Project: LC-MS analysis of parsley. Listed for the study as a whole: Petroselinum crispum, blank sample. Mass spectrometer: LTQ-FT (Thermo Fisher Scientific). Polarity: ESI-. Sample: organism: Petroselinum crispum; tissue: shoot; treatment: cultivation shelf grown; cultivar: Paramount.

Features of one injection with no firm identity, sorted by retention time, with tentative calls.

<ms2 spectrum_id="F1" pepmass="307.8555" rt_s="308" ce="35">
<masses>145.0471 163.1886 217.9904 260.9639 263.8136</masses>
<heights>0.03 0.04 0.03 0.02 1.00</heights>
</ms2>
Likely inorganic or metal-containing ion.

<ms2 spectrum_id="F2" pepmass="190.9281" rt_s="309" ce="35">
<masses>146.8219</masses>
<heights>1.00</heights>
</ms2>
Likely inorganic or metal-containing ion.

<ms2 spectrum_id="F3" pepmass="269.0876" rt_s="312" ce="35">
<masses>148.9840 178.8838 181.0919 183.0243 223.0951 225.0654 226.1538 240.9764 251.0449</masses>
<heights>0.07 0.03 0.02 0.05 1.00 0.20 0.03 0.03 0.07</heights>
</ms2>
Ion formula probably C9H17O9-. Another ion of the same compound would help confirm this. Much of the strong signal is not assigned to this ion.

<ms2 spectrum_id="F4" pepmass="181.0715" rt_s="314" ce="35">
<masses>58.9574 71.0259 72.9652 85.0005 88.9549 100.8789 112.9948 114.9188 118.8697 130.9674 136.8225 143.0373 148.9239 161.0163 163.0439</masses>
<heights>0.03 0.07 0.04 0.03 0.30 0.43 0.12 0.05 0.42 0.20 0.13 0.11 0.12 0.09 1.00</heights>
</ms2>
Ion formula C6H13O6-; adduct and structure open. This scan alone may not settle the call. Much of the strong signal is not assigned to this ion. The spectrum may be mixed.

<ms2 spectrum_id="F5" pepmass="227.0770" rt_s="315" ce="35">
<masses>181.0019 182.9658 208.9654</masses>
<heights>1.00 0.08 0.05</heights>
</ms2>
Ion formula C7H15O8-; adduct and structure open. This scan alone may not settle the call. Much of the strong signal is not assigned to this ion.

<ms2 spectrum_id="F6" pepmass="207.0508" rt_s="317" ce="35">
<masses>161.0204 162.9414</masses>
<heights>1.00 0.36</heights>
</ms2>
Ion formula probably C7H11O7-. This scan alone may not settle the call. Much of the strong signal is not assigned to this ion. The spectrum may be mixed.

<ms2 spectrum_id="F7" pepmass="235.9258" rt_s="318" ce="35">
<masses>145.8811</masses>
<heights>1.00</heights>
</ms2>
Likely inorganic or metal-containing ion.

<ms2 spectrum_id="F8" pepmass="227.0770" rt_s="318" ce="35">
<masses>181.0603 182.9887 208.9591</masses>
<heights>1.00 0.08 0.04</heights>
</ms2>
Ion formula C7H15O8-; adduct and structure open. This scan alone may not settle the call. Much of the strong signal is not assigned to this ion.

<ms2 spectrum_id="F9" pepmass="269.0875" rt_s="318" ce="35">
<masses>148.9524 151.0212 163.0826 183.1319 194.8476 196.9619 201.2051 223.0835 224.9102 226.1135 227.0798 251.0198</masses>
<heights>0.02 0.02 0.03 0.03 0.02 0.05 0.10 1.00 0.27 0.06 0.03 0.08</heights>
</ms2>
Ion formula probably C9H17O9-. This scan alone may not settle the call.

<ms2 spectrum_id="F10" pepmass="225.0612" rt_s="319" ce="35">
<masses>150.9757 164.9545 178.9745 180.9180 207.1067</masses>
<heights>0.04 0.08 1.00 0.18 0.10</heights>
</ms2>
Ion formula C7H13O8-; adduct and structure open. This scan alone may not settle the call. Much of the strong signal is not assigned to this ion.

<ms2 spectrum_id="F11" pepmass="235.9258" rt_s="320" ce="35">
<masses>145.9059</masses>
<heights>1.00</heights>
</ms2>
Likely inorganic or metal-containing ion.

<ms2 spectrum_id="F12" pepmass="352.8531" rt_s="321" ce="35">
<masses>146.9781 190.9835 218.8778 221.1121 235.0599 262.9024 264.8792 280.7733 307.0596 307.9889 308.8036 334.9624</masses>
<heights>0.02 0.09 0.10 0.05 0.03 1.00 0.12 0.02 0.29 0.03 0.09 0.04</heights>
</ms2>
Likely inorganic or metal-containing ion.

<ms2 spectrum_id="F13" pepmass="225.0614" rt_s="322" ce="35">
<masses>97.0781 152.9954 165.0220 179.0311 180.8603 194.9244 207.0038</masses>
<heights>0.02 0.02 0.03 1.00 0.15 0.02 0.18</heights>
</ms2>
Ion formula C7H13O8-; adduct and structure open. This scan alone may not settle the call. Much of the strong signal is not assigned to this ion.

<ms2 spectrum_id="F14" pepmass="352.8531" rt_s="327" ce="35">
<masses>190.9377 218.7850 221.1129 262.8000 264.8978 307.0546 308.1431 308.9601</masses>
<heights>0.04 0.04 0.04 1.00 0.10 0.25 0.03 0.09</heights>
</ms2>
Likely inorganic or metal-containing ion.

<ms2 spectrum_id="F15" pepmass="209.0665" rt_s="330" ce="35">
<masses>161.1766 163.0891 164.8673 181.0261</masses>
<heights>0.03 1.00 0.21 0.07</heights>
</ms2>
Ion formula probably C7H13O7-. Another ion of the same compound would help confirm this. Much of the strong signal is not assigned to this ion.

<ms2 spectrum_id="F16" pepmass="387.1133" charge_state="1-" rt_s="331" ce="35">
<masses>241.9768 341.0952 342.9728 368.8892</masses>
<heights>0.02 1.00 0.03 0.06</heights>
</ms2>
Ion formula probably C13H23O13-. This scan alone may not settle the call. Much of the strong signal is not assigned to this ion.

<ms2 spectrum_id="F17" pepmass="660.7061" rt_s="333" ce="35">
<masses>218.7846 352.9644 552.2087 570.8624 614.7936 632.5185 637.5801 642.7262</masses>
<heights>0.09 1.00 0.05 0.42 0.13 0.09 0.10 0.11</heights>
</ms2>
Likely inorganic or metal-containing ion.

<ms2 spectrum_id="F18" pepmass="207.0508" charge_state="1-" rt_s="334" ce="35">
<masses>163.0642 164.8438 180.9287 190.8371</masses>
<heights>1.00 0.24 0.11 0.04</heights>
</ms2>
Ion formula C7H11O7-; adduct and structure open. This scan alone may not settle the call.

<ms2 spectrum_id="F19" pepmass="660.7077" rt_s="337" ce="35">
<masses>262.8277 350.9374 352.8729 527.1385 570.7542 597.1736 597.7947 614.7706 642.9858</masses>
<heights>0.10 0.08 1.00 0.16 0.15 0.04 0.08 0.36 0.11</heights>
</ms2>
Likely inorganic or metal-containing ion.

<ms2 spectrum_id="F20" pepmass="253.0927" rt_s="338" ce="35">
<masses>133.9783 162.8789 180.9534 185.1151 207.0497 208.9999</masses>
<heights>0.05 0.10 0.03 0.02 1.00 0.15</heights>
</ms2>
Ion formula probably C9H17O8-.

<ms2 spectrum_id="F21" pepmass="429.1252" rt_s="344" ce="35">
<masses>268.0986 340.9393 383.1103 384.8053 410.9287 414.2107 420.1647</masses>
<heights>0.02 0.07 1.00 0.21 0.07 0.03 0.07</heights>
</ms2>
Tentative formulas, best first: C19H26ClN2O5S-, score 0.14.

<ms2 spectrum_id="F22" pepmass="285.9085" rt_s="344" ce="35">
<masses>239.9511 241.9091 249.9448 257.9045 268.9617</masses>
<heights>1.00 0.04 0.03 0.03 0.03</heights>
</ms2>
Likely inorganic or metal-containing ion.

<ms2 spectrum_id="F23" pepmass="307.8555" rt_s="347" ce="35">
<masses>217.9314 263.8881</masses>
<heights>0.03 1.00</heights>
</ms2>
Likely inorganic or metal-containing ion.

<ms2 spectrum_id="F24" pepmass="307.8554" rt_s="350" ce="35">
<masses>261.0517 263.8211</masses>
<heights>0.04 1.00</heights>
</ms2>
Likely inorganic or metal-containing ion.

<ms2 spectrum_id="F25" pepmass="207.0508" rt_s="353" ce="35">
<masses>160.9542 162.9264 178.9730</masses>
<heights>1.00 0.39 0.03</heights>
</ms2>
Ion formula probably C7H11O7-. Much of the strong signal is not assigned to this ion. The spectrum may be mixed.
